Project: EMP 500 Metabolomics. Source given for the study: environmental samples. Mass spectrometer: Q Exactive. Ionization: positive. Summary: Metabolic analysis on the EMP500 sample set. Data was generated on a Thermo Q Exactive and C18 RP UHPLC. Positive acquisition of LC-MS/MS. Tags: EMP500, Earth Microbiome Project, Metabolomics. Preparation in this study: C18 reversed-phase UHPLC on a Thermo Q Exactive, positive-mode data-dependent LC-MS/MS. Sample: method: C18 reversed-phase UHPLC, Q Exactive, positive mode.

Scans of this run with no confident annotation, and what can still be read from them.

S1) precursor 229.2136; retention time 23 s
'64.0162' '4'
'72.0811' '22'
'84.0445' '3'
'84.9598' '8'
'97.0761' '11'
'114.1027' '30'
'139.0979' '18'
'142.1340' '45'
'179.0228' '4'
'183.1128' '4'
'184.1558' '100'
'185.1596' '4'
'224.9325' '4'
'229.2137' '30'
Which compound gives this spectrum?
Losses from the precursor: C2H7N to 184.1558.

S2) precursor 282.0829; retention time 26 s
'64.0161' '2'
'69.0338' '4'
'88.1120' '3'
'113.0233' '4'
'120.0809' '17' "C8H10N+"
'121.0841' '3'
'136.0619' '13' "C5H6N5+"
'137.0459' '11' "C5H5N4O+"
'150.0775' '8' "C6H8N5+"
'152.0568' '100' "C5H6N5O+"
'153.0615' '2'
'164.9206' '6'
What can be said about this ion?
C10H12N5O5+; most likely C10H11N5O5 as [M+H]+. No structure assigned. A better scan would help confirm this. Estimated probability 0.83.

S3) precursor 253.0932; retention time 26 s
'80.9481' '3'
'117.0547' '3'
'120.0809' '32' "C8H10N+"
'136.0619' '11'
'136.0757' '4'
'137.0459' '100' "C5H5N4O+ from *n1cnc2c(=O)[nH]cnc21"
'138.0500' '2'
'182.0815' '4'
What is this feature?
[M+H]+ of C10H12N4O4, probably Deoxyinosine, O=c1[nH]cnc2c1ncn2C1CC(O)C(CO)O1. Likely class: Purine nucleosides. Estimated probability 0.75.
Chance of each structure for C10H12N4O4 [M+H]+: Deoxyinosine, O=c1[nH]cnc2c1ncn2C1CC(O)C(CO)O1 (0.75); something else (0.25)

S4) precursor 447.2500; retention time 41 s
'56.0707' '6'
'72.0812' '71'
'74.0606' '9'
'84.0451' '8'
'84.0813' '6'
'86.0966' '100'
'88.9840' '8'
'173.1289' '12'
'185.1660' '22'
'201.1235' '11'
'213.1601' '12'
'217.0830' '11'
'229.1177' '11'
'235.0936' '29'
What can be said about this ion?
By mass alone: 86.0966 C5H12N+, 84.0813 C5H10N+, 84.0451 C4H6NO+, 74.0606 C3H8NO+, 72.0812 C4H10N+. Possible markers: 86.0966 (leucine or isoleucine immonium).

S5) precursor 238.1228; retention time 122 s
'59.0496' '1'
'84.0812' '1' "C5H10N+"
'86.0965' '1'
'87.0442' '2'
'89.0597' '2'
'179.1063' '1'
'194.0965' '15' "C14H12N+"
'195.0996' '1'
'215.0590' '1'
'238.1229' '100' "precursor"
Annotation?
Ion formula probably C16H16NO+. Estimated probability 0.74.

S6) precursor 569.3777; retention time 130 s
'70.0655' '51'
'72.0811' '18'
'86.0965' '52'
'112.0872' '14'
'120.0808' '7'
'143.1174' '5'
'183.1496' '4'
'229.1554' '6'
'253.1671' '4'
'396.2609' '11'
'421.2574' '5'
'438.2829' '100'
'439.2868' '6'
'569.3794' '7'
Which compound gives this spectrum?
By mass alone: 120.0808 C8H10N+, 86.0965 C5H12N+, 72.0811 C4H10N+, 70.0655 C4H8N+. Possible markers: 86.0965 (leucine or isoleucine immonium), 70.0655 (proline immonium). Formula candidates: C30H53N2O8+ (91% of fragment height).

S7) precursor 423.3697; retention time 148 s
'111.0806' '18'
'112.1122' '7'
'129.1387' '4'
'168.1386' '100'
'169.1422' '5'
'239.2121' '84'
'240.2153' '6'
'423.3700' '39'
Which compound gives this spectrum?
Formula candidates: C24H47N4O2+ (87% of fragment height). The first would be C24H46N4O2 as [M+H]+. If C24H47N4O2+: fragments: 239.2121 C14H27N2O+, 168.1386 C10H18NO+, 112.1122 C7H14N+, 111.0806 C7H11O+.

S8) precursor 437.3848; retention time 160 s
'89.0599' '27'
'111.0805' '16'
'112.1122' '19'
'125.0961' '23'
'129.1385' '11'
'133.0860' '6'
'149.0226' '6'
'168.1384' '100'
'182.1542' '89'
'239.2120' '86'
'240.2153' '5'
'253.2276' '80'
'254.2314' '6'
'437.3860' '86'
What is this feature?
By mass alone: 129.1385 C7H17N2+, 112.1122 C7H14N+, 89.0599 C4H9O2+. Possible markers: 89.0599 (polyethylene glycol unit). Formula candidates: C25H49N4O2+ (82% of fragment height).

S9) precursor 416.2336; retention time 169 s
'59.0497' '6' "C3H7O+"
'72.0812' '10' "C4H10N+"
'86.0966' '9' "C5H12N+"
'88.0759' '9' "C4H10NO+"
'89.0600' '14'
'99.9869' '9'
'105.0700' '21' "C8H9+"
'117.9978' '6'
'122.0965' '7' "C8H12N+"
'148.0761' '14' "C9H10NO+"
'252.1384' '100' "C17H18NO+"
'253.1416' '9'
'269.1648' '22' "C17H21N2O+"
'399.2088' '10' "C26H27N2O2+"
Best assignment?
C26H30N3O2+; most likely C26H29N3O2 as [M+H]+. No structure assigned. Likely class: Benzene and substituted derivatives. Estimated probability 0.88.
Chance of each structure for C26H29N3O2 [M+H]+: Molleurea A, O=C(NCCc1ccccc1)NCCc1ccccc1C(=O)NCCc1ccccc1 (0.46); NCCc1ccccc1C(=O)NCCc1ccccc1C(=O)NCCc1ccccc1 (in silico) (0.03); NCc1ccccc1CC(=O)NCCc1ccccc1C(=O)NCCc1ccccc1 (in silico) (0.03); something else (0.48)

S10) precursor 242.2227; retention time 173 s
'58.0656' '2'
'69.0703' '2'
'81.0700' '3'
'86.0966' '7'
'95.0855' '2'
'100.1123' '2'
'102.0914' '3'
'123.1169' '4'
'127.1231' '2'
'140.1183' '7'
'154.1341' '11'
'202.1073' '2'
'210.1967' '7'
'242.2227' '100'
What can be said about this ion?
Losses from the precursor: CH4O to 210.1967. By mass alone: 127.1231 C7H15N2+, 123.1169 C9H15+, 100.1123 C6H14N+, 95.0855 C7H11+, 86.0966 C5H12N+, 81.0700 C6H9+, 69.0703 C5H9+, 58.0656 C3H8N+. Possible markers: 86.0966 (leucine or isoleucine immonium). Formula candidates: C13H28N3O+ (82% of fragment height).

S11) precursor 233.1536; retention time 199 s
'81.0337' '14' "C5H5O+"
'93.0698' '4' "C7H9+"
'95.0492' '4' "C6H7O+"
'121.0648' '11' "C8H9O+"
'133.1015' '4' "C10H13+"
'145.1013' '3' "C11H13+"
'149.0962' '3' "C10H13O+"
'151.1120' '3' "C10H15O+"
'159.0805' '12' "C11H11O+"
'163.0756' '4' "C10H11O2+"
'175.0994' '3'
'189.1144' '3'
'215.1432' '4' "C15H19O+"
'233.1536' '100' "precursor"
What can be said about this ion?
C15H21O2+; most likely C15H20O2 as [M+H]+. No structure assigned. Estimated probability 0.84.
Chance of each structure for C15H20O2 [M+H]+: 4-(furan-2-yl)-6,8,9-trimethyl-3-oxabicyclo[3.3.1]non-6-ene, CC1=CC(C)C2COC(c3ccco3)C1C2C (0.07); 1-(furan-3-yl)-4,8-dimethylnon-7-en-2-yn-4-ol, CC(C)=CCCC(C)(O)C#CCc1ccoc1 (0.05); something else (0.88)

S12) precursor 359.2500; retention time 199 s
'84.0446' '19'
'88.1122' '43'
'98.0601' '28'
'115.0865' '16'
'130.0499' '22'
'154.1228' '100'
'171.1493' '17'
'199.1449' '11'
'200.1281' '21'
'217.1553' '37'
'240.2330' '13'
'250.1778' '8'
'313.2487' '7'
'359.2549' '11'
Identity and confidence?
By mass alone: 130.0499 C5H8NO3+, 115.0865 C5H11N2O+, 88.1122 C5H14N+, 84.0446 C4H6NO+. Possible markers: 84.0446 (glutamate or glutamine fragment).

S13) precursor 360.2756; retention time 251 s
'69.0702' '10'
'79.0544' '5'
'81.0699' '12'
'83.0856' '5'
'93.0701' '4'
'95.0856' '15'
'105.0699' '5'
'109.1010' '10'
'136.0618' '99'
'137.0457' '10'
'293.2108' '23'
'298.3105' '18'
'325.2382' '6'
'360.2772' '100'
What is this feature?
Ion formula probably C19H38NO5+. A better scan would help confirm this.
